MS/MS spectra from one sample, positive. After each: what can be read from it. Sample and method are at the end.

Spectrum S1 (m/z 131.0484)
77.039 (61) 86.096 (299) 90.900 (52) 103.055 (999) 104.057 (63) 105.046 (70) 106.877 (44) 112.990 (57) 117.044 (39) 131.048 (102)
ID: Fragments with one fitting formula: 77.039 C6H5+. Eluted at 0.7 min.

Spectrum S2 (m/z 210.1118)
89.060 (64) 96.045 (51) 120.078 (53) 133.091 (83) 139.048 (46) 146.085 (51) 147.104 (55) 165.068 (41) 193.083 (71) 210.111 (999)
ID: Ion formula probably C11H16NO3+. Eluted at 2.0 min.

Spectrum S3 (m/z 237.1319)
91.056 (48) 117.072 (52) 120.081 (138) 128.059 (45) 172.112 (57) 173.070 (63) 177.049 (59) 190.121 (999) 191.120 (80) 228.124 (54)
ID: Unknown. Eluted at 1.4 min.

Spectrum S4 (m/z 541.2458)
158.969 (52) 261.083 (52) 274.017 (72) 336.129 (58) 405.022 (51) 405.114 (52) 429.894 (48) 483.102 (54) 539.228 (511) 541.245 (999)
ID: Unassigned. Eluted at 1.9 min.

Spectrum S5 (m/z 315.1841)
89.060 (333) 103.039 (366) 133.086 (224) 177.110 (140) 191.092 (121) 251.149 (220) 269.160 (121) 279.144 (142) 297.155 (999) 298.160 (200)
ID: Reads as magnesium adduct ion (MgC15H31O3S+). Eluted at 2.2 min.

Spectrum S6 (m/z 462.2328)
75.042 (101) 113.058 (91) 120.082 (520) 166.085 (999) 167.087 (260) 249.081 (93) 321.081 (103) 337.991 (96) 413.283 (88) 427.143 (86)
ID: Unknown. Eluted at 0.7 min.

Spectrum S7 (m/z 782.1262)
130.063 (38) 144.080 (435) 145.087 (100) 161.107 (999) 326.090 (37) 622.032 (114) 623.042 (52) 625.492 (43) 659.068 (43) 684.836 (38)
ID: Fragments with one fitting formula: 161.107 C10H13N2+, 144.080 C10H10N+. Eluted at 1.8 min.

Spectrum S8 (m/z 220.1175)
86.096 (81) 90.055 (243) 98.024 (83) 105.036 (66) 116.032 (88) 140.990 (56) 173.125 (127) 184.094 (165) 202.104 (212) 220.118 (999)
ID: Tentatively pantothenic acid, CC(C)(CO)C(O)C(=O)NCCC(=O)O or a related isomer (C9H17NO5, [M+H]+). Eluted at 0.8 min.

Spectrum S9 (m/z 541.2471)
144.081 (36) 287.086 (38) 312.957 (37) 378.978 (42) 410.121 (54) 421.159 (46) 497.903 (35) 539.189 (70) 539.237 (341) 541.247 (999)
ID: Fragments with one fitting formula: 144.081 C10H10N+. Eluted at 1.9 min.

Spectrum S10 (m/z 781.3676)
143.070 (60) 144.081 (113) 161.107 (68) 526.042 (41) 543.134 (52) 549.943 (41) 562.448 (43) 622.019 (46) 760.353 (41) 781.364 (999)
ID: Fragments with one fitting formula: 161.107 C10H13N2+, 144.081 C10H10N+, 143.070 C7H11O3+. Eluted at 2.0 min.

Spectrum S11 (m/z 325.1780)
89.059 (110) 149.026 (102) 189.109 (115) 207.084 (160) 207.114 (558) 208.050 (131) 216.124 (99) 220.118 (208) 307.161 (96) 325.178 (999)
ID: Fragments with one fitting formula: 89.059 C4H9O2+. Possible markers: 89.059 (polyethylene glycol unit). Eluted at 2.2 min.

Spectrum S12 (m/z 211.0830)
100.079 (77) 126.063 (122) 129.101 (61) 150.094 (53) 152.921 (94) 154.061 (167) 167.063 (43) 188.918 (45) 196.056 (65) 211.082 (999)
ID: Tentatively 1,3,7-trimethyluric acid, Cn1c(=O)c2c(nc(O)n2C)n(C)c1=O or a related isomer (C8H10N4O3, [M+H]+). Eluted at 1.8 min.

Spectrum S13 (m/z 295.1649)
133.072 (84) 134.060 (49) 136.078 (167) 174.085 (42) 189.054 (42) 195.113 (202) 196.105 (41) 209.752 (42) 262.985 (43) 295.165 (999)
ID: Ion C15H23N2O4+, likely [M+H]+ of C15H22N2O4; structure open. Eluted at 2.2 min.

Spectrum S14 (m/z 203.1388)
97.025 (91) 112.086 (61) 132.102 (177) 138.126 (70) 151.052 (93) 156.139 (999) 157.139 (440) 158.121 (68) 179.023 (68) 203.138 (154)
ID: Ion formula C9H19N2O3+; adduct and structure open. A better scan would help confirm this. Eluted at 0.8 min.

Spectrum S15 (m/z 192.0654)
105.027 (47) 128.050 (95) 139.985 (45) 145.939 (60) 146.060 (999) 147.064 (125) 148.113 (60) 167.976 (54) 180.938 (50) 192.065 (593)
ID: Ion C10H10NO3+, likely [M+H]+ of C10H9NO3; structure open. A better scan would help confirm this. Eluted at 2.4 min.
Fragment ions: 192.065 C10H10NO3+ precursor; 146.060 C9H8NO+ loss of CH2O2
Structure candidates for C10H9NO3 [M+H]+, most likely first: 0.27 5-hydroxyindole-3-acetic acid, O=C(O)Cc1c[nH]c2ccc(O)cc12; 0.73 none of these

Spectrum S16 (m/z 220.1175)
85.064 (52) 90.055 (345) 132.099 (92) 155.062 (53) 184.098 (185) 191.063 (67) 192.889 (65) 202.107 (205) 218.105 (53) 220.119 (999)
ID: Precursor loses H2O to 202.107. Fragments with one fitting formula: 90.055 C3H8NO2+. Eluted at 0.8 min.

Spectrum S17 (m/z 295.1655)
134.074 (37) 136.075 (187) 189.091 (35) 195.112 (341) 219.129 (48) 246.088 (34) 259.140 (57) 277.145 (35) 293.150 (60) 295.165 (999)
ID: Ion C15H23N2O4+, likely [M+H]+ of C15H22N2O4; structure open. Likely class: Carboxylic acids and derivatives. A better scan would help confirm this. Eluted at 2.2 min.
Fragment ions: 295.165 C15H23N2O4+ precursor; 195.112 C10H15N2O2+ loss of C5H8O2; 189.091 C12H13O2+ loss of C3H10N2O2; 136.075 C8H10NO+ loss of C7H13NO3

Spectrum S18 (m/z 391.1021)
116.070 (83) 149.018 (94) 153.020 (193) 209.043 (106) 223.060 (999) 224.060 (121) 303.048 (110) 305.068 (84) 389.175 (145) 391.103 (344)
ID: Ion C19H19O9+, likely [M+H]+ of C19H18O9; structure open. Eluted at 2.3 min.
Fragment ions: 391.103 C19H19O9+ precursor; 303.048 C15H11O7+ loss of C4H8O2; 223.060 C11H11O5+ loss of C8H8O4; 209.043 C10H9O5+ loss of C9H10O4

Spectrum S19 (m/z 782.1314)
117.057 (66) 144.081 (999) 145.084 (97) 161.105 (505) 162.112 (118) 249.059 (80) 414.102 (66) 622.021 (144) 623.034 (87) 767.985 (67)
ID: Fragments with one fitting formula: 162.112 C7H16NO3+, 144.081 C10H10N+. Eluted at 1.8 min.

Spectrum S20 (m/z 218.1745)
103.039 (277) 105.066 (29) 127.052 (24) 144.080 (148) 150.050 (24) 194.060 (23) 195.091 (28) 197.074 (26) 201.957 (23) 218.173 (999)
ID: Ion formula probably C11H24NO3+. A better scan would help confirm this. Eluted at 2.0 min.
Fragment ions: 218.173 C11H24NO3+ precursor; 103.039 C4H7O3+ loss of C7H17N

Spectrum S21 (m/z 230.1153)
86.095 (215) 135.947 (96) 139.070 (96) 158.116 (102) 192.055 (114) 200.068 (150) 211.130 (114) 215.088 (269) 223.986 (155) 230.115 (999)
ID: Ion formula probably C12H17NNaO2+. This ion alone may not settle the call. Eluted at 1.1 min.

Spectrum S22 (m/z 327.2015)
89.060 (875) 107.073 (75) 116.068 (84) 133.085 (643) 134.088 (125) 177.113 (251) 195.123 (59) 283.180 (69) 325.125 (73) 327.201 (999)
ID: C14H30O8, seen as [M+H]+; assigned to heptaethylene glycol, OCCOCCOCCOCCOCCOCCOCCO. A better scan would help confirm this. Eluted at 2.3 min.
Fragment ions: 327.201 C14H31O8+ precursor; 195.123 C8H19O5+ (piece *OCCOCCOCCOCCO); 89.060 C4H9O2+ (piece *CCOCCO)
Structure candidates for C14H30O8 [M+H]+, most likely first: 0.93 heptaethylene glycol, OCCOCCOCCOCCOCCOCCOCCO; 0.07 none of these

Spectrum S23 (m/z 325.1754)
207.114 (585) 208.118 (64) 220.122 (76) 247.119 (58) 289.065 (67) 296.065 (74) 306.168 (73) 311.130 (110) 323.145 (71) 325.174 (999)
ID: Ion formula probably C16H25N2O5+. A better scan would help confirm this. Eluted at 2.2 min.

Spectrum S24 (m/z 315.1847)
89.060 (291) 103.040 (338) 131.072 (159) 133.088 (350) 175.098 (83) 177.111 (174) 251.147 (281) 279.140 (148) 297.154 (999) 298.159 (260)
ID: Reads as magnesium adduct ion (MgC15H31O3S+). Eluted at 2.1 min.

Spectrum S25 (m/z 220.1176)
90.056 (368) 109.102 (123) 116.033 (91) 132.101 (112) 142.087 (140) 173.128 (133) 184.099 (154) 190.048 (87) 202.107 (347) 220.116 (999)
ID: Ion formula C9H18NO5+; adduct and structure open. Eluted at 0.8 min.

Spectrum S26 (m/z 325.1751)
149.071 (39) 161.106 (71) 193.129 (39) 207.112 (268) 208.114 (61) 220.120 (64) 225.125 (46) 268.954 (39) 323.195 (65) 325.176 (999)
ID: Ion formula probably C16H25N2O5+. A better scan would help confirm this. Eluted at 2.2 min.

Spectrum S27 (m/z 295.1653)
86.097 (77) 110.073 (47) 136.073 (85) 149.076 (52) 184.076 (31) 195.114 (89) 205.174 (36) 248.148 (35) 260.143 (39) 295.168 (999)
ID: Fragments with one fitting formula: 86.097 C5H12N+. Possible markers: 86.097 (leucine or isoleucine immonium). Eluted at 2.2 min.

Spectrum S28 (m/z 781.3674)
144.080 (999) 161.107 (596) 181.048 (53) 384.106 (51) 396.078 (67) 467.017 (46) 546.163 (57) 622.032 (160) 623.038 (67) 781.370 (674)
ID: Fragments with one fitting formula: 161.107 C10H13N2+, 144.080 C10H10N+. Eluted at 2.0 min.

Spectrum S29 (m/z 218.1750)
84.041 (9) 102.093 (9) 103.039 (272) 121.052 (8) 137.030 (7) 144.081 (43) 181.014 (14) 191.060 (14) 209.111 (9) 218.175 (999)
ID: Ion formula probably C11H24NO3+. Eluted at 2.0 min.
Fragment ions: 218.175 C11H24NO3+ precursor; 103.039 C4H7O3+ loss of C7H17N

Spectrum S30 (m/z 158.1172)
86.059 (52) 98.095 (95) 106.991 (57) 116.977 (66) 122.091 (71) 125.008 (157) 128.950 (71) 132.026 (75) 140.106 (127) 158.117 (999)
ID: Ion formula C8H16NO2+; adduct and structure open. A better scan would help confirm this. Eluted at 1.3 min.

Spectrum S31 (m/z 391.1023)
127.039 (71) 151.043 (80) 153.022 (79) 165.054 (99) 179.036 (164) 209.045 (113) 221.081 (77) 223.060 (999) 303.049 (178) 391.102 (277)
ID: Ion formula probably C19H19O9+. Eluted at 2.3 min.
Fragment ions: 391.102 C19H19O9+ precursor; 303.049 C15H11O7+ loss of C4H8O2; 223.060 C11H11O5+ loss of C8H8O4; 221.081 C12H13O4+ loss of C7H6O5; 165.054 C9H9O3+; 127.039 C6H7O3+

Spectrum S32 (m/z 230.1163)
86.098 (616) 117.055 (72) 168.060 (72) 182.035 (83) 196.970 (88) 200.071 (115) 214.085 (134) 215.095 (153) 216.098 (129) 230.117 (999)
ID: Ion formula C14H16NO2+; adduct and structure open. A better scan would help confirm this. Eluted at 1.2 min.

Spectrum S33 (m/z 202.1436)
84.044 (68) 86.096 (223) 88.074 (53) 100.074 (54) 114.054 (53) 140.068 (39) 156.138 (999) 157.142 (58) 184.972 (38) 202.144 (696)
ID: Ion C10H20NO3+, likely [M+H]+ of C10H19NO3; structure open. A better scan would help confirm this. Eluted at 0.6 min.
Fragment ions: 202.144 C10H20NO3+ precursor; 156.138 C9H18NO+ loss of CH2O2; 114.054 C5H8NO2+ loss of C5H12O; 86.096 C5H12N+ loss of C5H8O3; 84.044 C4H6NO+ loss of C6H14O2

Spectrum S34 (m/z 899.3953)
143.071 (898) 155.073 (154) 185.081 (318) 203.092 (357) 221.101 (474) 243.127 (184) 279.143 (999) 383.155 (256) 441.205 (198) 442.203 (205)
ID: Fragments with one fitting formula: 143.071 C7H11O3+. Eluted at 2.1 min.

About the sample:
Organism or sample type: Homo sapiens
MS platform: maXis impact HD
Preparation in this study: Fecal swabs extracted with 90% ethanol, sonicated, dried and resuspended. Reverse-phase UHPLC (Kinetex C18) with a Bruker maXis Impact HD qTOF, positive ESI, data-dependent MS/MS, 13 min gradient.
Material: stool (fecal swab)
Extract: 90% ethanol-water
Method: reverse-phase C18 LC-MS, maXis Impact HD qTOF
Project: American Gut Phase 1 - Metabolomics
Repository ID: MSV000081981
